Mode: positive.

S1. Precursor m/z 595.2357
(111.0443,5) "C6H7O2+"|(125.0598,4)|(151.0389,100) "C8H7O3+"|(152.0423,9)|(169.0495,14) "C8H9O4+"|
(193.0858,4) "C11H13O3+"|(247.1324,4) "C15H19O3+"|(265.1432,20) "C15H21O4+"|(266.1465,4)|(295.0807,5) "C14H15O7+"|
(313.0913,8) "C14H17O8+"
Interpretation: Tentative composition C29H39O13+. Retention time: 3.0 min.

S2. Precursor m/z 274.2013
(83.0861,5) "C6H11+"|(99.0444,3)|(107.0858,3)|(119.0857,3)|(128.1071,49) "C7H14NO+"|
(129.1106,4)|(135.0804,4) "C9H11O+"|(149.0959,5) "C10H13O+"|(156.1019,100) "C8H14NO2+"|(157.1054,10)|
(257.1541,3)|(274.2011,12) "C14H28NO4+ precursor"
Interpretation: Likely formula C14H27NO4 ([M+H]+, ion C14H28NO4+). Retention time: 3.0 min.

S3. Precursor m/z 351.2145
(93.0703,2) "C7H9+"|(95.0495,2) "C6H7O+"|(95.0860,2) "C7H11+"|(99.0445,4) "C5H7O2+"|(100.0761,22)|
(101.0793,2)|(107.0859,2) "C8H11+"|(109.0288,2) "C6H5O2+"|(109.0651,3) "C7H9O+"|(119.0857,2) "C9H11+"|
(121.0649,2) "C8H9O+"|(121.1013,2) "C9H13+"|(123.0807,2) "C8H11O+"|(125.0961,2)|(135.0804,2) "C9H11O+"|
(149.0961,2) "C10H13O+"|(153.0908,2) "C9H13O2+"|(165.0908,2) "C10H13O2+"|(167.0700,2) "C9H11O3+"|(235.0939,20) "C11H16NaO4+"|
(236.0972,3)|(251.1247,3) "C12H20NaO4+"|(277.1051,2)|(293.1352,5) "C14H22NaO5+"|(293.1714,3)|
(333.2033,3) "C18H30NaO4+"|(335.1826,2) "C17H28NaO5+"|(351.2129,100) "C18H32NaO5+ precursor"
Interpretation: Likely formula C18H32O5 ([M+Na]+, ion C18H32NaO5+). A better scan would help confirm this. Retention time: 3.0 min.

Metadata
Listed for the study as a whole: Homo sapiens, environmental samples
Acquired on: Orbitrap (Q-Exactive)
Study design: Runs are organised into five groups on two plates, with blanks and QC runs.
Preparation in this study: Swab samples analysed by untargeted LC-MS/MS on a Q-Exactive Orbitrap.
Run details: material: swab
